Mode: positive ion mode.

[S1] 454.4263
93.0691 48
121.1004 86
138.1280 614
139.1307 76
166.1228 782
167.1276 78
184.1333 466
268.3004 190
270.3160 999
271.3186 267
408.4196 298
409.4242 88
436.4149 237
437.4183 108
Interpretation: Tentatively 10-(octadecylamino)-10-oxodecanoic acid, CCCCCCCCCCCCCCCCCCNC(=O)CCCCCCCCC(=O)O or a related isomer (C28H55NO3, [M+H]+). Likely class: Fatty Acyls. Confidence 0.69. RT 554 s.
Peaks:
93.0691 C7H9+
121.1004 C9H13+
138.1280 C9H16N+
166.1228 C10H16NO+
184.1333 C10H18NO2+
268.3004 C18H38N+
270.3160 C18H40N+
408.4196 C27H54NO+ (loss of CH2O2)
436.4149 C28H54NO2+ (loss of H2O)
Possible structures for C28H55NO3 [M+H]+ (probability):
0.69 10-(octadecylamino)-10-oxodecanoic acid, CCCCCCCCCCCCCCCCCCNC(=O)CCCCCCCCC(=O)O
0.31 none of these

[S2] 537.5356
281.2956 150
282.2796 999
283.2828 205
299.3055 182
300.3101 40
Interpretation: Tentatively N-[2-(hexadecanoylamino)ethyl]hexadecanamide, CCCCCCCCCCCCCCCC(=O)NCCNC(=O)CCCCCCCCCCCCCCC or a related isomer (C34H68N2O2, [M+H]+). Likely class: Fatty Acyls. Confidence 0.68. RT 694 s.
Peaks:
281.2956 C18H37N2+
282.2796 C18H36NO+
299.3055 C18H39N2O+
Possible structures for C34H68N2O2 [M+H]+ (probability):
0.68 N-[2-(hexadecanoylamino)ethyl]hexadecanamide, CCCCCCCCCCCCCCCC(=O)NCCNC(=O)CCCCCCCCCCCCCCC
0.32 none of these

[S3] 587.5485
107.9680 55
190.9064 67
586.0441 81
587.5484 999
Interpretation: Reads as inorganic or metal-containing ion. A better scan would help confirm this. Confidence 0.78. RT 666 s.

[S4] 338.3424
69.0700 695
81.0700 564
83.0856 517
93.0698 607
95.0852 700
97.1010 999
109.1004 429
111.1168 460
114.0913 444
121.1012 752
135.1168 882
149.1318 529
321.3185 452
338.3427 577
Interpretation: Likely formula C22H43NO ([M+H]+, ion C22H44NO+). Likely class: Fatty Acyls. Confidence 0.95. RT 556 s.
Peaks:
69.0700 C5H9+
81.0700 C6H9+
83.0856 C6H11+
93.0698 C7H9+
95.0852 C7H11+
97.1010 C7H13+
109.1004 C8H13+
111.1168 C8H15+
114.0913 C6H12NO+
121.1012 C9H13+
135.1168 C10H15+
149.1318 C11H17+
338.3427 C22H44NO+ precursor

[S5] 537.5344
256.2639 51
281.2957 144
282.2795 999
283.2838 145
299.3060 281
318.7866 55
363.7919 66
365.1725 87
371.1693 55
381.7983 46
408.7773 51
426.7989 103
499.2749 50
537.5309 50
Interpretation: Tentatively N-[2-(hexadecanoylamino)ethyl]hexadecanamide, CCCCCCCCCCCCCCCC(=O)NCCNC(=O)CCCCCCCCCCCCCCC or a related isomer (C34H68N2O2, [M+H]+). Likely class: Fatty Acyls. Confidence 0.63. RT 596 s.
Peaks:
256.2639 C16H34NO+
281.2957 C18H37N2+
282.2795 C18H36NO+
299.3060 C18H39N2O+
537.5309 C34H69N2O2+ precursor
Possible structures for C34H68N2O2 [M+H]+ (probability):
0.63 N-[2-(hexadecanoylamino)ethyl]hexadecanamide, CCCCCCCCCCCCCCCC(=O)NCCNC(=O)CCCCCCCCCCCCCCC
0.37 none of these

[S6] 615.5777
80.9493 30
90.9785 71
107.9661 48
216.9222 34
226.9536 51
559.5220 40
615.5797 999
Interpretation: The ion is C38H76N2NaO2+. Another ion of the same compound would help confirm this. RT 715 s.

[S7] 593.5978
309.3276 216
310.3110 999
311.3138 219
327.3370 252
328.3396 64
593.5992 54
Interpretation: [M+H]+ of C38H76N2O2; probably CCCCCCCCCCCCCCCCCC(=O)NCCNC(=O)CCCCCCCCCCCCCCCCC or a near isomer. Likely class: Fatty Acyls. Confidence 0.75. RT 723 s.
Peaks:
309.3276 C20H41N2+
310.3110 C20H40NO+
327.3370 C20H43N2O+
593.5992 C38H77N2O2+ precursor
Possible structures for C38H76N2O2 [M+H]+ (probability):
0.75 CCCCCCCCCCCCCCCCCC(=O)NCCNC(=O)CCCCCCCCCCCCCCCCC
0.25 none of these

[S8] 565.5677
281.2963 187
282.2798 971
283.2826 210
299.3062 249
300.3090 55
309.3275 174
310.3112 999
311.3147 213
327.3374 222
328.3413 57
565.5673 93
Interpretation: [M+H]+ of C36H72N2O2; probably N-[2-(hexadecanoylamino)ethyl]octadecanamide, CCCCCCCCCCCCCCCCCC(=O)NCCNC(=O)CCCCCCCCCCCCCCC or a near isomer. Likely class: Fatty Acyls. Confidence 0.73. RT 599 s.
Peaks:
282.2798 C18H36NO+
299.3062 C18H39N2O+
309.3275 C20H41N2+
310.3112 C20H40NO+
327.3374 C20H43N2O+
565.5673 C36H73N2O2+ precursor
Possible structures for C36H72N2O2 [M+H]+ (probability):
0.73 N-[2-(hexadecanoylamino)ethyl]octadecanamide, CCCCCCCCCCCCCCCCCC(=O)NCCNC(=O)CCCCCCCCCCCCCCC
0.27 none of these

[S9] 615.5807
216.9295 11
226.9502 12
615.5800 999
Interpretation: Reads as inorganic or metal-containing ion. A better scan would help confirm this. Confidence 0.78. RT 718 s.

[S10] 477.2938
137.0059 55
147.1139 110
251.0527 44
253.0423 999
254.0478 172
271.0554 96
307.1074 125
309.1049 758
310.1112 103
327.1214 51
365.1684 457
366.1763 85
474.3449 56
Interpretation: Formula candidates: C24H42N2NaO6+ (65% of fragment height). RT 586 s.

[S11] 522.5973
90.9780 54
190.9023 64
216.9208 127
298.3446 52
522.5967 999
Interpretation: Ion formula probably C36H76N+. RT 696 s.

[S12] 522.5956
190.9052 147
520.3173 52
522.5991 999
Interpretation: Ion formula probably C36H76N+. A better scan would help confirm this. RT 607 s.

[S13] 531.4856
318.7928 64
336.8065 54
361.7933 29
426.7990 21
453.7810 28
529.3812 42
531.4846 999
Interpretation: The ion is C32H64N2NaO2+. Another ion of the same compound would help confirm this. RT 643 s.

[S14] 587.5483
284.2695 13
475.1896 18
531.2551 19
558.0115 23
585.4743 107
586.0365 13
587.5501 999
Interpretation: The ion is C36H72N2NaO2+. Another ion of the same compound would help confirm this. RT 594 s.

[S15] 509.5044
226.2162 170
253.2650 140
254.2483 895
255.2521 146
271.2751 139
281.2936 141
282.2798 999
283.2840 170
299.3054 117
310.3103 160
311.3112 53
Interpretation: Tentatively N-[2-(tetradecanoylamino)ethyl]hexadecanamide, CCCCCCCCCCCCCCCC(=O)NCCNC(=O)CCCCCCCCCCCCC or a related isomer (C32H64N2O2, [M+H]+). Likely class: Fatty Acyls. Confidence 0.50. RT 641 s.
Peaks:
226.2162 C14H28NO+
254.2483 C16H32NO+
271.2751 C16H35N2O+
282.2798 C18H36NO+
299.3054 C18H39N2O+
310.3103 C20H40NO+
Possible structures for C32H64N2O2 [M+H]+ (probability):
0.50 N-[2-(tetradecanoylamino)ethyl]hexadecanamide, CCCCCCCCCCCCCCCC(=O)NCCNC(=O)CCCCCCCCCCCCC
0.50 none of these

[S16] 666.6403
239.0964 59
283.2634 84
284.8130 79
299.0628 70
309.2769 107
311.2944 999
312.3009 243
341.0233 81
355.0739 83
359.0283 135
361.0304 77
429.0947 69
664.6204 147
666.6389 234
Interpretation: Ion formula probably C42H84NO4+. Confidence 0.64. RT 575 s.
Peaks:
283.2634 C18H35O2+
311.2944 C20H39O2+
666.6389 C42H84NO4+ precursor
Possible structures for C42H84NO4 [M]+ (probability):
0.30 dimethylbis[2-(octadecanoyloxy)ethyl]azanium, CCCCCCCCCCCCCCCCCC(=O)OCC[N+](C)(C)CCOC(=O)CCCCCCCCCCCCCCCCC
0.70 none of these

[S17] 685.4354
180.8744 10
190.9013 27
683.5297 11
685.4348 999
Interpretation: Reads as siloxane background ion. A better scan would help confirm this. Confidence 0.93. RT 676 s.

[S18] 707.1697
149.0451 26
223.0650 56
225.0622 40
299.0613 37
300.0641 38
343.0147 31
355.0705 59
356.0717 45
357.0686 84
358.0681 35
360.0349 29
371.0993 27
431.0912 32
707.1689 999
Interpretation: Reads as siloxane background ion. A better scan would help confirm this. Confidence 0.93. RT 572 s.

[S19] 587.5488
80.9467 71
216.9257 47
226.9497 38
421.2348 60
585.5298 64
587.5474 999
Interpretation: Reads as inorganic or metal-containing ion. Confidence 0.65. RT 699 s.

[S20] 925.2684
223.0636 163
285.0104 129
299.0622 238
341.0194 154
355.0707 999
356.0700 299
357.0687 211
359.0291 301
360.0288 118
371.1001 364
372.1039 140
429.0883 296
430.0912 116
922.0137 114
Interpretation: Reads as siloxane background ion. Confidence 0.95. RT 655 s.

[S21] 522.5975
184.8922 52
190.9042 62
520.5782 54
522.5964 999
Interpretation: The ion is C36H76N+. RT 569 s.

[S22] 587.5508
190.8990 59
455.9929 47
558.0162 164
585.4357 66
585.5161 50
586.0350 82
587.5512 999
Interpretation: The ion is C36H72N2NaO2+. Another ion of the same compound would help confirm this. RT 634 s.

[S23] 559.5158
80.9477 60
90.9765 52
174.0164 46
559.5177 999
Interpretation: Reads as inorganic or metal-containing ion. A better scan would help confirm this. Confidence 0.78. RT 724 s.

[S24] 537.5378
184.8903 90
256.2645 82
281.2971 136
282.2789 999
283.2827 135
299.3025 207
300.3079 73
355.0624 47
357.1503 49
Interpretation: Likely formula C34H68N2O2 ([M+H]+, ion C34H69N2O2+). A better scan would help confirm this. Confidence 0.74. RT 566 s.
Peaks:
256.2645 C16H34NO+
282.2789 C18H36NO+
Possible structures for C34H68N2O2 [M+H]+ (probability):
0.45 N-[2-(hexadecanoylamino)ethyl]hexadecanamide, CCCCCCCCCCCCCCCC(=O)NCCNC(=O)CCCCCCCCCCCCCCC
0.55 none of these

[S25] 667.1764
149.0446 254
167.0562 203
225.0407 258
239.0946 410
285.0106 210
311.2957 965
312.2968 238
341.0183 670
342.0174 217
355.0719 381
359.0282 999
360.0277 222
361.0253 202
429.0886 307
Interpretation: Small ions: 167.0562 C6H7N4O2+, 149.0446 C5H9O5+. RT 571 s.

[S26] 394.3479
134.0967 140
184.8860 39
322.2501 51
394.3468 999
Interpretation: [M+H]+ of C28H43N; probably DODPA, CC(C)(C)CC(C)(C)c1ccc(Nc2ccc(C(C)(C)CC(C)(C)C)cc2)cc1 or a near isomer. Likely class: Benzene and substituted derivatives. A better scan would help confirm this. Confidence 0.76. RT 597 s.
Peaks:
134.0967 C9H12N+
394.3468 C28H44N+ precursor
Possible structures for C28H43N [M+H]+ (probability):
0.47 DODPA, CC(C)(C)CC(C)(C)c1ccc(Nc2ccc(C(C)(C)CC(C)(C)C)cc2)cc1
0.13 CCCCCC(C)(C)c1ccc(Nc2ccc(C(C)(C)CCCCC)cc2)cc1
0.40 none of these

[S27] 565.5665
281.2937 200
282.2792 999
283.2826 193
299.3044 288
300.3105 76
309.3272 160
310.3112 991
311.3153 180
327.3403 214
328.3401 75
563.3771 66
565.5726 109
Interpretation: [M+H]+ of C36H72N2O2; probably N-[2-(hexadecanoylamino)ethyl]octadecanamide, CCCCCCCCCCCCCCCCCC(=O)NCCNC(=O)CCCCCCCCCCCCCCC or a near isomer. Likely class: Fatty Acyls. Confidence 0.73. RT 632 s.
Peaks:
282.2792 C18H36NO+
309.3272 C20H41N2+
310.3112 C20H40NO+
565.5726 C36H73N2O2+ precursor
Possible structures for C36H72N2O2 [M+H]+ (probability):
0.73 N-[2-(hexadecanoylamino)ethyl]octadecanamide, CCCCCCCCCCCCCCCCCC(=O)NCCNC(=O)CCCCCCCCCCCCCCC
0.27 none of these

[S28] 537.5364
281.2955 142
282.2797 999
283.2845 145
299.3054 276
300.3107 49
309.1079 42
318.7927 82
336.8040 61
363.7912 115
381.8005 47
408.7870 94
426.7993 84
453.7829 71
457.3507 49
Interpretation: Tentatively N-[2-(hexadecanoylamino)ethyl]hexadecanamide, CCCCCCCCCCCCCCCC(=O)NCCNC(=O)CCCCCCCCCCCCCCC or a related isomer (C34H68N2O2, [M+H]+). Likely class: Fatty Acyls. Confidence 0.65. RT 628 s.
Peaks:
281.2955 C18H37N2+
282.2797 C18H36NO+
299.3054 C18H39N2O+
Possible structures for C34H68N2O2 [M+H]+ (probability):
0.65 N-[2-(hexadecanoylamino)ethyl]hexadecanamide, CCCCCCCCCCCCCCCC(=O)NCCNC(=O)CCCCCCCCCCCCCCC
0.35 none of these

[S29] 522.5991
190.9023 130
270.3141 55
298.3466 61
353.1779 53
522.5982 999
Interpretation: Ion formula probably C36H76N+. A better scan would help confirm this. RT 606 s.

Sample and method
Organism or sample type: Acinonyx jubatus
MS platform: maXis
Material: feces
Time: day 5 of diet change
Health: healthy
Dataset: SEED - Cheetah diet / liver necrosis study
